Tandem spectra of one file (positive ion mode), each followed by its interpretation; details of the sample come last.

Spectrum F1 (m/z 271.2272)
57.0704;576 [C4H9+]
69.0703;695 [C5H9+]
71.0858;490 [C5H11+]
81.0702;599 [C6H9+]
83.0857;677 [C6H11+]
85.0651;394 [C5H9O+]
95.0856;862 [C7H11+]
97.1012;568 [C7H13+]
99.0807;438 [C6H11O+]
109.1014;575 [C8H13+]
111.1173;446 [C8H15+]
123.1169;521 [C9H15+]
254.2481;887
271.2276;999 [C16H31O3+ precursor]
Annotation: Composition C16H31O3+; not identified further. Observed at 5.2 min.

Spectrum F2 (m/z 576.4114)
57.0705;526 [C4H9+]
87.0443;155 [C4H7O2+]
89.0599;999 [C4H9O2+]
121.0650;262 [C8H9O+]
133.0861;674 [C6H13O3+]
147.0806;111 [C10H11O+]
165.0913;208 [C10H13O2+]
177.1126;193 [C8H17O4+]
209.1178;71 [C12H17O3+]
233.1904;232 [C16H25O+]
277.2162;342 [C18H29O2+]
278.2194;79
447.2594;94 [C22H39O9+]
559.3849;127 [C30H55O9+]
Annotation: [M+NH4]+ of C30H54O9; best candidate, uncertain: Anapoe-X-114, CC(C)(C)CC(C)(C)c1ccc(OCCOCCOCCOCCOCCOCCOCCOCCO)cc1. Observed at 5.2 min.
Ranked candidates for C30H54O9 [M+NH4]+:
Anapoe-X-114, CC(C)(C)CC(C)(C)c1ccc(OCCOCCOCCOCCOCCOCCOCCOCCO)cc1 0.54
CCCCCCCCc1ccc(OCCOCCOCCOCCOCCOCCOCCOCCO)cc1 0.11
none of these 0.35

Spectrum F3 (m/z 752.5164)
57.0704;448 [C4H9+ (piece *C(C)(C)C)]
87.0442;275 [C4H7O2+]
89.0599;999 [C4H9O2+ (piece *CCOCCO)]
121.0648;167 [C8H9O+]
131.0704;82 [C6H11O3+]
133.0861;678 [C6H13O3+ (piece *CCOCCOCCO)]
147.0802;116 [C10H11O+]
149.0965;62 [C10H13O+]
165.0909;67 [C10H13O2+]
175.0962;74 [C8H15O4+]
177.1122;198 [C8H17O4+ (piece *CCOCCOCCOCCO)]
233.1903;217 [C16H25O+ (piece *CCOc1ccc(C(C)(C)CC(C)(C)C)cc1)]
277.2163;215 [C18H29O2+ (piece *CCOCCOc1ccc(C(C)(C)CC(C)(C)C)cc1)]
447.3454;68
Annotation: [M+NH4]+ of C38H70O13, probably CC(C)(C)CC(C)(C)c1ccc(OCCOCCOCCOCCOCCOCCOCCOCCOCCOCCOCCOCCO)cc1. Observed at 5.2 min.
Ranked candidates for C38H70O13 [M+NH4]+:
CC(C)(C)CC(C)(C)c1ccc(OCCOCCOCCOCCOCCOCCOCCOCCOCCOCCOCCOCCO)cc1 0.75
CCCCCCCCc1ccc(OCCOCCOCCOCCOCCOCCOCCOCCOCCOCCOCCOCCO)cc1 0.04
none of these 0.21

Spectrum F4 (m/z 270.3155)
57.0705;324 [C4H9+]
69.0703;62 [C5H9+]
71.0859;278 [C5H11+]
81.0701;56
83.0858;46 [C6H11+]
85.1014;160 [C6H13+]
95.0855;66
109.1014;66
123.1170;57
137.1327;35
156.0113;36
227.1748;33
254.2478;166
270.3156;999 [C18H40N+ precursor]
Annotation: Composition C18H40N+; not identified further. This scan alone may not settle the call. Observed at 5.3 min.

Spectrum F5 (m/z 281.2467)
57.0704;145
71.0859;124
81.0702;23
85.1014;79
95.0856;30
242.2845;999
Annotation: Composition C18H33O2+; not identified further. Much of the strong signal is not assigned to this ion. Observed at 5.1 min.

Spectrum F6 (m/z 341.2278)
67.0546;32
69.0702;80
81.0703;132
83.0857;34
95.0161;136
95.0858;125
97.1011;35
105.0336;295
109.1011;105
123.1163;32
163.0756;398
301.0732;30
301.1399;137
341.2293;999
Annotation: Fragments with one fitting formula: 123.1163 C9H15+, 109.1011 C8H13+, 97.1011 C7H13+, 95.0858 C7H11+, 83.0857 C6H11+, 81.0703 C6H9+, 69.0702 C5H9+, 67.0546 C5H7+. No confident formula. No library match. Observed at 5.4 min.

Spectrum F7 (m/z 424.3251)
57.0704;419 [C4H9+]
59.0497;81 [C3H7O+]
71.0859;490 [C5H11+]
73.0288;645 [C3H5O2+]
83.0857;99 [C6H11+]
85.1013;557 [C6H13+]
86.1046;44
89.0598;999 [C4H9O2+]
133.0860;746 [C6H13O3+]
177.1123;162 [C8H17O4+]
239.1489;469 [C10H23O6+]
357.1480;310
379.3054;372 [C20H43O6+]
380.3102;90
Annotation: Likely formula C21H42O7 ([M+NH4]+, ion C21H46NO7+). Class: Carboxylic acids and derivatives. Observed at 5.3 min.
Ranked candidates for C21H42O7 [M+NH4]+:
CCCCCCCCCCOCCOCCOCCOCCOCCOC=O (in silico) 0.17
none of these 0.83

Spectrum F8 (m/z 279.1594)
57.0704;159 [C4H9+]
91.0544;23
117.0700;20
149.0235;999 [C8H5O3+]
150.0269;107
233.1328;24
Annotation: Tentatively Dibutyl phthalate, CCCCOC(=O)c1ccccc1C(=O)OCCCC or a related isomer (C16H22O4, [M+H]+). Class: Benzene and substituted derivatives. Observed at 5.3 min.
Ranked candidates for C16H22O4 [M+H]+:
Dibutyl phthalate, CCCCOC(=O)c1ccccc1C(=O)OCCCC 0.55
Diisobutyl phthalate, CC(C)COC(=O)c1ccccc1C(=O)OCC(C)C 0.11
none of these 0.34

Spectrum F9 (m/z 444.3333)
57.0705;597 [C4H9+ (piece *C(C)(C)C)]
89.0599;836
121.0649;611 [C8H9O+]
133.0861;599
165.0914;472 [C10H13O2+]
199.0731;335
209.1180;192 [C12H17O3+]
233.1907;148 [C16H25O+ (piece *CCOc1ccc(C(C)(C)CC(C)(C)C)cc1)]
277.2162;153
299.1613;292
315.1803;999 [C16H27O6+ (piece *c1ccc(OCCOCCOCCOCCOCCO)cc1)]
316.1839;218
399.2500;165
427.3060;313 [C24H43O6+]
Annotation: [M+NH4]+ of C24H42O6, probably CC(C)(C)CC(C)(C)c1ccc(OCCOCCOCCOCCOCCO)cc1. Observed at 5.2 min.
Ranked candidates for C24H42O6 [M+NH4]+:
CC(C)(C)CC(C)(C)c1ccc(OCCOCCOCCOCCOCCO)cc1 0.75
none of these 0.25

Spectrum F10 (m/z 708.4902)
57.0705;485 [C4H9+ (piece *C(C)(C)C)]
87.0442;217 [C4H7O2+]
89.0599;999 [C4H9O2+ (piece *CCOCCO)]
90.0631;47
121.0648;168 [C8H9O+]
131.0704;89 [C6H11O3+]
133.0861;615 [C6H13O3+ (piece *CCOCCOCCO)]
147.0806;113 [C10H11O+]
165.0911;104 [C10H13O2+]
177.1127;163 [C8H17O4+ (piece *CCOCCOCCOCCO)]
233.1903;247 [C16H25O+ (piece *CCOc1ccc(C(C)(C)CC(C)(C)C)cc1)]
277.2160;254 [C18H29O2+ (piece *CCOCCOc1ccc(C(C)(C)CC(C)(C)C)cc1)]
278.2208;51
447.3475;69
Annotation: [M+NH4]+ of C36H66O12, probably Octoxynol-11, CC(C)(C)CC(C)(C)c1ccc(OCCOCCOCCOCCOCCOCCOCCOCCOCCOCCOCCO)cc1. Class: Benzene and substituted derivatives. Observed at 5.2 min.
Ranked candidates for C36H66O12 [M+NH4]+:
Octoxynol-11, CC(C)(C)CC(C)(C)c1ccc(OCCOCCOCCOCCOCCOCCOCCOCCOCCOCCOCCO)cc1 0.76
CCCCCCCCc1ccc(OCCOCCOCCOCCOCCOCCOCCOCCOCCOCCOCCO)cc1 0.03
none of these 0.21

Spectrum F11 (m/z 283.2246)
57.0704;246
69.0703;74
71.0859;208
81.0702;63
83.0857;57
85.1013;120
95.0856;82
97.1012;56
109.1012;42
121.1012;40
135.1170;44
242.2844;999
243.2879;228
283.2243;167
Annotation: Fragments with one fitting formula: 85.1013 C6H13+, 83.0857 C6H11+, 81.0702 C6H9+, 71.0859 C5H11+, 69.0703 C5H9+, 57.0704 C4H9+. No confident formula. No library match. Observed at 5.3 min.

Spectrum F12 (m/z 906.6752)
57.0342;71 [C3H5O+]
59.0497;999 [C3H7O+]
64.9779;38
99.0808;21
115.0756;79 [C6H11O2+]
117.0911;428 [C6H13O2+]
175.1329;157 [C9H19O3+]
358.3230;22
398.4518;20
447.3468;47 [C28H47O4+]
489.2161;21
617.7928;25
Annotation: [M+NH4]+ of C45H92O16, probably CC(O)COC(C)COC(C)COC(C)COC(C)COC(C)COC(C)COC(C)COC(C)COC(C)COC(C)COC(C)COC(C)COC(C)COC(C)CO. Class: Organooxygen compounds. Observed at 5.3 min.
Ranked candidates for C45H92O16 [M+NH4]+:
CC(O)COC(C)COC(C)COC(C)COC(C)COC(C)COC(C)COC(C)COC(C)COC(C)COC(C)COC(C)COC(C)COC(C)COC(C)CO 0.78
none of these 0.22

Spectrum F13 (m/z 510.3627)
57.0341;999 [C3H5O+]
59.0497;215 [C3H7O+]
73.0286;41 [C3H5O2+]
87.0442;199 [C4H7O2+]
89.0599;65 [C4H9O2+]
99.0806;191 [C6H11O+]
101.0711;36
101.0959;50 [C6H13O+]
115.0754;212 [C6H11O2+]
117.0907;46 [C6H13O2+]
157.1227;539 [C9H17O2+]
170.8578;39
215.1645;39
447.3478;52
Annotation: Best ion formula, uncertain: C25H52NO9+. Observed at 5.2 min.

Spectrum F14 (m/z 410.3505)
57.0705;500 [C4H9+]
59.0497;95 [C3H7O+]
69.0703;72 [C5H9+]
71.0858;351 [C5H11+]
85.1014;344 [C6H13+]
87.0443;104 [C4H7O2+]
89.0598;999
97.1013;69 [C7H13+]
133.0862;557
177.1131;64
239.1498;332 [C10H23O6+]
371.1629;747
393.3209;466 [C21H45O6+]
394.3264;104
Annotation: Tentatively 2-[2-[2-[2-(2-undecoxyethoxy)ethoxy]ethoxy]ethoxy]ethanol, CCCCCCCCCCCOCCOCCOCCOCCOCCO or a related isomer (C21H44O6, [M+NH4]+). Class: Organooxygen compounds. Observed at 5.2 min.
Ranked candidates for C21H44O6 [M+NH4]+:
2-[2-[2-[2-(2-undecoxyethoxy)ethoxy]ethoxy]ethoxy]ethanol, CCCCCCCCCCCOCCOCCOCCOCCOCCO 0.58
none of these 0.42

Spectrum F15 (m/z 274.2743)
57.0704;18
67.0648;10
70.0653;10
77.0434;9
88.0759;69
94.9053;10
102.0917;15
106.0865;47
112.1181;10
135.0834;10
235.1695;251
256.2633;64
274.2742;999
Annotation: Composition C16H36NO2+; not identified further. Observed at 5.2 min.

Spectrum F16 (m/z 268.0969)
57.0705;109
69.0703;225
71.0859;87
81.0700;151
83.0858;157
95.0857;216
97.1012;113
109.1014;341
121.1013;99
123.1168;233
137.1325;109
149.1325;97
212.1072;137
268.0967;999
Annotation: Best ion formula, uncertain: C16H14NO3+. The call may need more than this one scan. Observed at 5.3 min.

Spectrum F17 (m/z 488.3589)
57.0704;532 [C4H9+ (piece *C(C)(C)C)]
89.0599;999
121.0649;452 [C8H9O+]
133.0861;670
147.0806;115 [C10H11O+]
165.0912;384 [C10H13O2+]
177.1127;137
209.1175;118 [C12H17O3+]
233.1905;193 [C16H25O+ (piece *CCOc1ccc(C(C)(C)CC(C)(C)C)cc1)]
277.2161;279
359.2068;541 [C18H31O7+ (piece *c1ccc(OCCOCCOCCOCCOCCOCCO)cc1)]
360.2107;147
471.3324;302 [C26H47O7+]
472.3371;102
Annotation: [M+NH4]+ of C26H46O7, probably CC(C)(C)CC(C)(C)c1ccc(OCCOCCOCCOCCOCCOCCO)cc1. Class: Benzene and substituted derivatives. Observed at 5.2 min.
Ranked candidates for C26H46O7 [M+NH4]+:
CC(C)(C)CC(C)(C)c1ccc(OCCOCCOCCOCCOCCOCCO)cc1 0.78
none of these 0.22

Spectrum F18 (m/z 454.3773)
57.0705;202 [C4H9+]
59.0496;131 [C3H7O+]
71.0859;203 [C5H11+]
85.1014;212 [C6H13+]
87.0442;59 [C4H7O2+]
89.0598;999 [C4H9O2+]
100.1122;74
133.0861;515 [C6H13O3+]
177.1123;133 [C8H17O4+]
209.1652;95
210.1488;70 [C12H20NO2+]
283.1750;163 [C12H27O7+]
435.3336;59
437.3478;188 [C23H49O7+]
Annotation: Tentatively CCCCCCCCCCCOCCOCCOCCOCCOCCOCCO or a related isomer (C23H48O7, [M+NH4]+). Class: Organooxygen compounds. Observed at 5.3 min.
Ranked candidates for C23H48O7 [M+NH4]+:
CCCCCCCCCCCOCCOCCOCCOCCOCCOCCO 0.66
none of these 0.34

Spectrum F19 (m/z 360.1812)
95.0160;23
105.0336;356 [C7H5O+]
106.0369;30
163.0755;999 [C10H11O2+]
164.0789;122
Annotation: [M+NH4]+ of C20H22O5; best candidate, uncertain: Di(propylene glycol) dibenzoate, CC(COCC(C)OC(=O)c1ccccc1)OC(=O)c1ccccc1. Class: Benzene and substituted derivatives. Observed at 5.3 min.
Ranked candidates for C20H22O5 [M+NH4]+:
Di(propylene glycol) dibenzoate, CC(COCC(C)OC(=O)c1ccccc1)OC(=O)c1ccccc1 0.63
2-(2-benzoyloxypropoxy)propyl benzoate, CC(COC(=O)c1ccccc1)OCC(C)OC(=O)c1ccccc1 0.14
2-(1-benzoyloxypropan-2-yloxy)propyl benzoate, CC(COC(=O)c1ccccc1)OC(C)COC(=O)c1ccccc1 0.06
3-(3-benzoyloxypropoxy)propyl benzoate, O=C(OCCCOCCCOC(=O)c1ccccc1)c1ccccc1 0.04
none of these 0.13

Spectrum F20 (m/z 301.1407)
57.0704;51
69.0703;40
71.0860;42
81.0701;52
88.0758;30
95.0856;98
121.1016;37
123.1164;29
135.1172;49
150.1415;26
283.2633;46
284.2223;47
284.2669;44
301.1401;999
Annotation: Fragments with one fitting formula: 135.1172 C10H15+, 123.1164 C9H15+, 121.1016 C9H13+, 95.0856 C7H11+, 88.0758 C4H10NO+, 81.0701 C6H9+, 71.0860 C5H11+, 69.0703 C5H9+, 57.0704 C4H9+. No confident formula. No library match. Observed at 5.3 min.

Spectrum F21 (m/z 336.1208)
57.0704;77 [C4H9+]
71.0859;94 [C5H11+]
73.0288;166 [C3H5O2+]
85.1014;101 [C6H13+]
89.0598;67
99.1168;8
133.0859;19
151.0967;87
161.0812;10 [C7H13O4+]
179.0916;26
291.2534;21
308.0880;26 [C16H15NNaO4+]
319.2478;11
336.1207;999 [C18H19NNaO4+ precursor]
Annotation: [M+Na]+ of C18H19NO4, probably Coumarin 314, CCOC(=O)c1cc2cc3c4c(c2oc1=O)CCCN4CCC3. Observed at 5.3 min.
Ranked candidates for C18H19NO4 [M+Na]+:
Coumarin 314, CCOC(=O)c1cc2cc3c4c(c2oc1=O)CCCN4CCC3 0.71
none of these 0.29

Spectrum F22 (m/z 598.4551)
57.0341;999 [C3H5O+]
58.0373;38
59.0497;421 [C3H7O+]
81.0701;44 [C6H9+]
87.0443;544 [C4H7O2+]
99.0806;249 [C6H11O+]
101.0963;98 [C6H13O+]
115.0757;190 [C6H11O2+]
117.0911;112 [C6H13O2+]
157.1226;551 [C9H17O2+]
175.1328;37
215.1644;75 [C12H23O3+]
242.2844;40 [C16H36N+]
447.3480;39
Annotation: Best ion formula, uncertain: C30H64NO10+. Observed at 5.2 min.
Ranked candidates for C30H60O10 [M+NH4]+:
C=CCOCC(C)OCC(C)OCC(C)OCC(C)OCC(C)OCC(C)OCC(C)OCC(C)OCC(C)O (in silico) 0.11
none of these 0.89

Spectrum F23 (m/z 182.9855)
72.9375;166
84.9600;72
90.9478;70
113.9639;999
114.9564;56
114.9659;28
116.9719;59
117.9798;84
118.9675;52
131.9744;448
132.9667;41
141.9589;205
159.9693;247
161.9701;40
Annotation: Reads as inorganic or metal-containing ion. Observed at 5.1 min.

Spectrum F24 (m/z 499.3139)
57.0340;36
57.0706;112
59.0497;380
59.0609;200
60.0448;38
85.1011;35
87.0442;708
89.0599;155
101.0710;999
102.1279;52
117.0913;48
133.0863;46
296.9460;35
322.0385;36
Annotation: Fragments with one fitting formula: 102.1279 C6H16N+, 101.0710 C4H9N2O+, 89.0599 C4H9O2+, 87.0442 C4H7O2+, 59.0609 C2H7N2+, 59.0497 C3H7O+, 57.0706 C4H9+. Commonly read as 89.0599 (polyethylene glycol unit), though other structures fit. Tentative formulas, best first: C22H48N2O8P+ (88% of fragment height). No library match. Observed at 5.3 min.

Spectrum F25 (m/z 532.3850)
57.0704;519 [C4H9+ (piece *C(C)(C)C)]
87.0442;105 [C4H7O2+]
89.0599;999
121.0650;370 [C8H9O+]
133.0861;781
134.0897;90
147.0806;127 [C10H11O+]
165.0911;293 [C10H13O2+]
177.1125;183
209.1174;155 [C12H17O3+]
233.1906;263 [C16H25O+ (piece *CCOc1ccc(C(C)(C)CC(C)(C)C)cc1)]
277.2164;374 [C18H29O2+ (piece *CCOCCOc1ccc(C(C)(C)CC(C)(C)C)cc1)]
403.2335;266 [C20H35O8+ (piece *c1ccc(OCCOCCOCCOCCOCCOCCOCCO)cc1)]
515.3585;242 [C28H51O8+]
Annotation: [M+NH4]+ of C28H50O8, probably CC(C)(C)CC(C)(C)c1ccc(OCCOCCOCCOCCOCCOCCOCCO)cc1. Class: Benzene and substituted derivatives. Observed at 5.2 min.
Ranked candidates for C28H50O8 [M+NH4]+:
CC(C)(C)CC(C)(C)c1ccc(OCCOCCOCCOCCOCCOCCOCCO)cc1 0.76
none of these 0.24

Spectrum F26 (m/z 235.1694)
57.0704;173 [C4H9+ (piece *C(C)(C)C)]
58.0738;9
123.0443;13 [C7H7O2+]
172.9776;6
179.1069;219 [C11H15O2+ (piece *c1cc(C=O)cc(C(C)(C)C)c1O)]
180.1104;29
235.1695;999 [C15H23O2+ precursor]
Annotation: [M+H]+ of C15H22O2, probably 3,5-Ditert-butyl-4-hydroxybenzaldehyde, CC(C)(C)c1cc(C=O)cc(C(C)(C)C)c1O. Observed at 5.2 min.
Ranked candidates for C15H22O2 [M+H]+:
3,5-Ditert-butyl-4-hydroxybenzaldehyde, CC(C)(C)c1cc(C=O)cc(C(C)(C)C)c1O 0.88
3,5-Di-tert-butylsalicylaldehyde, CC(C)(C)c1cc(C=O)c(O)c(C(C)(C)C)c1 0.06
none of these 0.06

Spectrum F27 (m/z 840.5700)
57.0704;368 [C4H9+ (piece *C(C)(C)C)]
64.9778;42
87.0444;287 [C4H7O2+]
89.0599;999 [C4H9O2+ (piece *CCOCCO)]
121.0651;173 [C8H9O+]
131.0700;51 [C6H11O3+]
133.0860;592 [C6H13O3+ (piece *CCOCCOCCO)]
147.0808;111 [C10H11O+]
175.0965;52 [C8H15O4+]
177.1122;119 [C8H17O4+ (piece *CCOCCOCCOCCO)]
233.1903;190 [C16H25O+ (piece *CCOc1ccc(C(C)(C)CC(C)(C)C)cc1)]
234.1952;58
277.2163;232 [C18H29O2+ (piece *CCOCCOc1ccc(C(C)(C)CC(C)(C)C)cc1)]
447.3472;54 [C28H47O4+]
Annotation: [M+NH4]+ of C42H78O15, probably Triton X-100.14, CC(C)(C)CC(C)(C)c1ccc(OCCOCCOCCOCCOCCOCCOCCOCCOCCOCCOCCOCCOCCOCCO)cc1. Class: Benzene and substituted derivatives. Observed at 5.2 min.
Ranked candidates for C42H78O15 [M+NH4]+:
Triton X-100.14, CC(C)(C)CC(C)(C)c1ccc(OCCOCCOCCOCCOCCOCCOCCOCCOCCOCCOCCOCCOCCOCCO)cc1 0.76
CCCCCCCCc1ccc(OCCOCCOCCOCCOCCOCCOCCOCCOCCOCCOCCOCCOCCOCCO)cc1 0.03
none of these 0.21

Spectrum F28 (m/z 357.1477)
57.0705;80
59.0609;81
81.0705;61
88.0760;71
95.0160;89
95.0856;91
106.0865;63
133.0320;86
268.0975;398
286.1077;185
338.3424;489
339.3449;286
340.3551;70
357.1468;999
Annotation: Fragments with one fitting formula: 106.0865 C4H12NO2+, 95.0856 C7H11+, 88.0760 C4H10NO+, 81.0705 C6H9+, 59.0609 C2H7N2+, 57.0705 C4H9+. No confident formula. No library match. Observed at 5.3 min.

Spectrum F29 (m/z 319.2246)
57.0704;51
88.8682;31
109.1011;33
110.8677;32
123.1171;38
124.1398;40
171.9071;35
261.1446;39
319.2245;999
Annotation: Composition C18H32NaO3+; not identified further. Another ion of the same compound would help confirm this. Observed at 5.2 min.

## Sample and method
Acquired on: Q Exactive
Preparation in this study: C18 reversed-phase UHPLC, Thermo Q Exactive, positive mode LC-MS/MS.
Study design: Metabolic profiling of a molecule named 94NPD1 related to kulomo, from the sea hare-like mollusc Philinopsis speciosa. The run set holds one sample together with blanks and a standard mix.
Sample: run type: standard; method: C18 RP UHPLC, positive LC-MS/MS, Q Exactive; material: standard mix
Title: Kulomo-related molecule 94NPD1
